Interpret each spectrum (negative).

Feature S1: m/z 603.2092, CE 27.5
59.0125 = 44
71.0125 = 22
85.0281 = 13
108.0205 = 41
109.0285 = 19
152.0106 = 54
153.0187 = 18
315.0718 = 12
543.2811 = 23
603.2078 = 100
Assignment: Small ions: 108.0205 C4H2N3O-. Formula candidates: C31H31N4O9-, score 0.09. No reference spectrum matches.

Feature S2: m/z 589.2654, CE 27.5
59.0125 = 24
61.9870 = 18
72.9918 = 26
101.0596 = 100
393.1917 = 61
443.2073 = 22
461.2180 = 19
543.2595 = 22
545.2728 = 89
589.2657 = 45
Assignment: The ion is C31H41O11-.

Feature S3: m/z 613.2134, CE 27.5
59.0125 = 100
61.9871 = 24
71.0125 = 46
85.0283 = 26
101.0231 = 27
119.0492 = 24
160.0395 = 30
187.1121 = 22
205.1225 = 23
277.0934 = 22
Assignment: No confident formula. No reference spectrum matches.

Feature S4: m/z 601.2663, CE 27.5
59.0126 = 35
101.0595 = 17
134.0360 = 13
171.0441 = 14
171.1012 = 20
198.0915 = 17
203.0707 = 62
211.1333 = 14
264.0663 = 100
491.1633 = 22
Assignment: Formula candidates: C33H37N4O7-, score 0.10. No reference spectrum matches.

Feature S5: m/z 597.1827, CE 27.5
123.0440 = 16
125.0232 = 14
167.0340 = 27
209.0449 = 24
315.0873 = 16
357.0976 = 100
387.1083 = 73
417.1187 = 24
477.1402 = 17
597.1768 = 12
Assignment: Tentatively Phloretin + C-Hex, C-Hex, O=C(CCc1ccc(O)cc1)c1c(O)c(C2OC(CO)C(O)C(O)C2O)c(O)c(C2OC(CO)C(O)C(O)C2O)c1O (C27H34O15, [M-H]-).
Chance of each structure for C27H34O15 [M-H]-: 53% Phloretin + C-Hex, C-Hex, O=C(CCc1ccc(O)cc1)c1c(O)c(C2OC(CO)C(O)C(O)C2O)c(O)c(C2OC(CO)C(O)C(O)C2O)c1O; 47% none of these
Peaks: m/z 597.1768 precursor; m/z 477.1402 C23H25O11-; m/z 417.1187 C21H21O9-; m/z 387.1083 C20H19O8-; m/z 357.0976 C19H17O7-; m/z 315.0873 C17H15O6-; m/z 209.0449 C10H9O5-

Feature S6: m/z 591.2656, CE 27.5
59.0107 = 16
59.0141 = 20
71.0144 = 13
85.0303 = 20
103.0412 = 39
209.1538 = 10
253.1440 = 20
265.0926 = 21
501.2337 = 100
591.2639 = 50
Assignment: Best ion formula, uncertain: C27H43O14-.
Peaks: m/z 591.2639 precursor; m/z 501.2337 C24H37O11- (loss of C3H6O3); m/z 265.0926 C10H17O8-; m/z 253.1440 C14H21O4-; m/z 103.0412 C4H7O3-; m/z 85.0303 C4H5O2-; m/z 71.0144 C3H3O2-; m/z 59.0141 C2H3O2-

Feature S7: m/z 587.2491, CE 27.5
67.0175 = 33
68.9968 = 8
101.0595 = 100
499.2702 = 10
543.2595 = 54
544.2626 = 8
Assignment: C31H39O11-; most likely C31H40O11 as [M-H]-. No structure assigned.

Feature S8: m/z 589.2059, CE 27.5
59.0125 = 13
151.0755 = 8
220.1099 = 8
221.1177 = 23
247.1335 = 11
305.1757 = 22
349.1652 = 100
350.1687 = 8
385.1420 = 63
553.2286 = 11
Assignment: Best ion formula, uncertain: C27H38ClO12-.
Peaks: m/z 553.2286 C27H37O12- (loss of HCl); m/z 385.1420 C19H26ClO6-; m/z 349.1652 C19H25O6-; m/z 305.1757 C18H25O4-; m/z 247.1335 C15H19O3-; m/z 221.1177 C13H17O3-

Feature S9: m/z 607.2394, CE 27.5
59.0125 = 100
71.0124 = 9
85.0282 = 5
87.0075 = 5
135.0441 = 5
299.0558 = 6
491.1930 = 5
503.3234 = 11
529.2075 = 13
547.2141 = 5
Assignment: C30H39O13-; most likely C30H40O13 as [M-H]-. No structure assigned.

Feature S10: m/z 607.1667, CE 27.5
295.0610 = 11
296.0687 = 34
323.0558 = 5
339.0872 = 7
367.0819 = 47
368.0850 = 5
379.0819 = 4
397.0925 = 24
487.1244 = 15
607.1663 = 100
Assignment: Tentatively COc1ccc(-c2cc(=O)c3c(O)c(C4OC(CO)C(O)C(O)C4O)c(O)c(C4OC(CO)C(O)C(O)C4O)c3o2)cc1 or a related isomer (C28H32O15, [M-H]-).
Chance of each structure for C28H32O15 [M-H]-: 18% COc1ccc(-c2cc(=O)c3c(O)c(C4OC(CO)C(O)C(O)C4O)c(O)c(C4OC(CO)C(O)C(O)C4O)c3o2)cc1; 7% 3,6-Diglucopyranosyl-5,7-dihydroxy-4'-methoxyflavone, COc1ccc(-c2oc3cc(O)c(C4OC(CO)C(O)C(O)C4O)c(O)c3c(=O)c2C2OC(CO)C(O)C(O)C2O)cc1; 4% COc1c(C2OC(CO)C(O)C(O)C2O)c(O)c2c(=O)cc(-c3ccc(O)cc3)oc2c1C1OC(CO)C(O)C(O)C1O; 71% none of these
Peaks: m/z 607.1663 precursor; m/z 487.1244 C24H23O11-; m/z 397.0925 C21H17O8-; m/z 379.0819 C21H15O7-; m/z 367.0819 C20H15O7-; m/z 339.0872 C19H15O6-; m/z 323.0558 C18H11O6-; m/z 296.0687 C17H12O5-•; m/z 295.0610 C17H11O5-

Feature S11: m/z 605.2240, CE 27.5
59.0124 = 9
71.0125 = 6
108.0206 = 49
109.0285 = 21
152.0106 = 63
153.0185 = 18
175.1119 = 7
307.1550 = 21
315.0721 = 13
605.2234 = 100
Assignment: Small ions: 108.0206 C4H2N3O-. No confident formula. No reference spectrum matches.

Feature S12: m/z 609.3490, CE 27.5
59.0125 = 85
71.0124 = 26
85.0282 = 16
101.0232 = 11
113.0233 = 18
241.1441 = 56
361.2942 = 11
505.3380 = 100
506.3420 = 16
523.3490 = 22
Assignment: Best ion formula, uncertain: C29H53O13-. This spectrum alone may not be enough to confirm it.

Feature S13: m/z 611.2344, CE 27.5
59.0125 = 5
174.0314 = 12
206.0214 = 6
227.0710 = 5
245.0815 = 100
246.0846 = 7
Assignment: Best ion formula, uncertain: C29H39O14-.
Peaks: m/z 245.0815 C14H13O4-; m/z 227.0710 C14H11O3-

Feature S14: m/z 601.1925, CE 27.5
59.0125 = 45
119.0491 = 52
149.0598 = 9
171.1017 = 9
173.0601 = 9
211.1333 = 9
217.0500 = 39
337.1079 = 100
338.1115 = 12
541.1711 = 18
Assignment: Precursor loses C2H4O2 to 541.1711. No confident formula. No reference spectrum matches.

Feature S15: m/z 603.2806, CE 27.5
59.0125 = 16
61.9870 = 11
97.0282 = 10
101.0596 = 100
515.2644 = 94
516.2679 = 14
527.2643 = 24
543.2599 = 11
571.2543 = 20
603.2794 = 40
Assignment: Precursor loses CH4O to 571.2543, C2H4O2 to 543.2599. No confident formula. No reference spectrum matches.

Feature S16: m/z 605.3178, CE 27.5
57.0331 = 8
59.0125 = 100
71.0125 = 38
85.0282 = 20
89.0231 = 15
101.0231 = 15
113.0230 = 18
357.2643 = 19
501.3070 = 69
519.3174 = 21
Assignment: Precursor loses C3H2O3 to 519.3174. No confident formula. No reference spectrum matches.

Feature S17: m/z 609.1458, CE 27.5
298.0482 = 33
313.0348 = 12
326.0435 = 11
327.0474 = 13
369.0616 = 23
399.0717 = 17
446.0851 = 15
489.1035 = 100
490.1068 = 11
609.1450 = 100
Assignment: Tentatively Luteolin 6-C-glucoside 8-C-arabinoside, O=c1cc(-c2ccc(O)c(O)c2)oc2c(C3OC(CO)C(O)C(O)C3O)c(O)c(C3OC(CO)C(O)C(O)C3O)c(O)c12 or a related isomer (C27H30O16, [M-H]-).
Peaks: m/z 609.1450 precursor; m/z 489.1035 C23H21O12-; m/z 446.0851 C21H18O11-•; m/z 399.0717 C20H15O9-; m/z 369.0616 C19H13O8-; m/z 326.0435 C17H10O7-•; m/z 298.0482 C16H10O6-•

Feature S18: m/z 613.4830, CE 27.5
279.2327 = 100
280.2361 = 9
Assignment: C39H65O5-; most likely C39H66O5 as [M-H]-. No structure assigned. Likely class: Glycerolipids.
Peaks: m/z 279.2327 C18H31O2-

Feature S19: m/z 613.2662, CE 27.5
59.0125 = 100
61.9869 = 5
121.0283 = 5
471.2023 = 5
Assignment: Formula candidates: C34H37N4O7-, score 0.12. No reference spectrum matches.

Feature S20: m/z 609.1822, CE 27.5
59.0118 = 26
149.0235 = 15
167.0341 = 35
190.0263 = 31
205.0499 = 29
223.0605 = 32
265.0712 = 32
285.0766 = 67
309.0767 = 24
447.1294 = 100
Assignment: C28H33O15-; most likely C28H34O15 as [M-H]-. No structure assigned.
Peaks: m/z 447.1294 C22H23O10-; m/z 309.0767 C18H13O5-; m/z 285.0766 C16H13O5-; m/z 265.0712 C13H13O6-

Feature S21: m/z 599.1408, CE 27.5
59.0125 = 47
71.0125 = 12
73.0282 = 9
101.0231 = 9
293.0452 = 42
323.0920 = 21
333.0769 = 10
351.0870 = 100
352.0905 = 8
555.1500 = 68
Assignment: Best ion formula, uncertain: C29H27O14-.
Peaks: m/z 555.1500 C28H27O12- (loss of CO2); m/z 351.0870 C20H15O6-; m/z 333.0769 C20H13O5-; m/z 323.0920 C19H15O5-; m/z 293.0452 C17H9O5-

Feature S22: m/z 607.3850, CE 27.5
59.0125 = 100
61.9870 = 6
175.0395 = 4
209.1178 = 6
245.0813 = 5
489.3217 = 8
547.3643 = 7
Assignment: Best ion formula, uncertain: C34H55O9-.

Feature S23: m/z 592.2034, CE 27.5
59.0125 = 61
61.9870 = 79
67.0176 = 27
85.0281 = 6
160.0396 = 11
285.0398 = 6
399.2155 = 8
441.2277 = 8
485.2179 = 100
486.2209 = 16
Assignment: Best ion formula, uncertain: C30H31FN5O5S-.
Peaks: m/z 485.2179 C29H30FN4S-; m/z 285.0398 C16H10FO2S-

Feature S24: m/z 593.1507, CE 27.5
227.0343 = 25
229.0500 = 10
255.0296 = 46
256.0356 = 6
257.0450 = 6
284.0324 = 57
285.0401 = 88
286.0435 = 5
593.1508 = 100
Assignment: Tentatively kaempferol-3-O-rutinoside, CC1OC(OCC2OC(Oc3c(-c4ccc(O)cc4)oc4cc(O)cc(O)c4c3=O)C(O)C(O)C2O)C(O)C(O)C1O or a related isomer (C27H30O15, [M-H]-).
Chance of each structure for C27H30O15 [M-H]-: 67% kaempferol-3-O-rutinoside, CC1OC(OCC2OC(Oc3c(-c4ccc(O)cc4)oc4cc(O)cc(O)c4c3=O)C(O)C(O)C2O)C(O)C(O)C1O; 3% Kaempferol-3-O-glucoside-3''-rhamnoside, CC1OC(OC2C(O)C(CO)OC(Oc3c(-c4ccc(O)cc4)oc4cc(O)cc(O)c4c3=O)C2O)C(O)C(O)C1O; 3% Kaempferol-7-O-neohesperidoside, CC1OC(OC2C(Oc3c(-c4ccc(O)cc4)oc4cc(O)cc(O)c4c3=O)OC(CO)C(O)C2O)C(O)C(O)C1O; 27% none of these
Peaks: m/z 593.1508 precursor; m/z 285.0401 C15H9O6-; m/z 284.0324 C15H8O6-•; m/z 257.0450 C14H9O5-; m/z 229.0500 C13H9O4-; m/z 227.0343 C13H7O4-

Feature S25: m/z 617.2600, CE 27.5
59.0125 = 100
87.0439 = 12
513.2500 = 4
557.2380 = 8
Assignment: C32H41O12-; most likely C32H42O12 as [M-H]-. No structure assigned.

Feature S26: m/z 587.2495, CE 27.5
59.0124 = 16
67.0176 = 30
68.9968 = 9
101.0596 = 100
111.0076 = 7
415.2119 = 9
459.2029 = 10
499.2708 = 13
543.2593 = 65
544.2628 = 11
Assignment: C31H39O11-; most likely C31H40O11 as [M-H]-. No structure assigned.

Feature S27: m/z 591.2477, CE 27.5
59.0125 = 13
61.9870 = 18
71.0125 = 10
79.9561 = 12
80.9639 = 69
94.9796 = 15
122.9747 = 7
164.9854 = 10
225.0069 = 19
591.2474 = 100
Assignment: Best ion formula, uncertain: C27H43O12S-.

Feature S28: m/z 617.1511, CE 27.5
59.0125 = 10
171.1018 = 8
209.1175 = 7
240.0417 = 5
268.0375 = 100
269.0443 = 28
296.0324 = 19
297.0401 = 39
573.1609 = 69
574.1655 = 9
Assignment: Best ion formula, uncertain: C29H29O15-.
Peaks: m/z 573.1609 C28H29O13- (loss of CO2); m/z 297.0401 C16H9O6-; m/z 268.0375 C15H8O5-•

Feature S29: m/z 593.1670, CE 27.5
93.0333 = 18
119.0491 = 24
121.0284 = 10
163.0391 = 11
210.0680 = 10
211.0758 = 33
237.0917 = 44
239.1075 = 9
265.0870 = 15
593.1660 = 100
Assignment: No confident formula. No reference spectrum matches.

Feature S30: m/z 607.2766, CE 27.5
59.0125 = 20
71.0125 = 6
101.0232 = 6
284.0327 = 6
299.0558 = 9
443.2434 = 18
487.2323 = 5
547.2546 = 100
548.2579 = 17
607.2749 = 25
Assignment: Best ion formula, uncertain: C31H43O12-.
Peaks: m/z 607.2749 precursor; m/z 547.2546 C29H39O10- (loss of C2H4O2); m/z 443.2434 C26H35O6-; m/z 299.0558 C16H11O6-

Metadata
Species named by the depositors: Citrus trifoliata
MS platform: Q Exactive
Data set: Reference metabolome of Citrus trifoliata, several tissues, redundant spectra removed
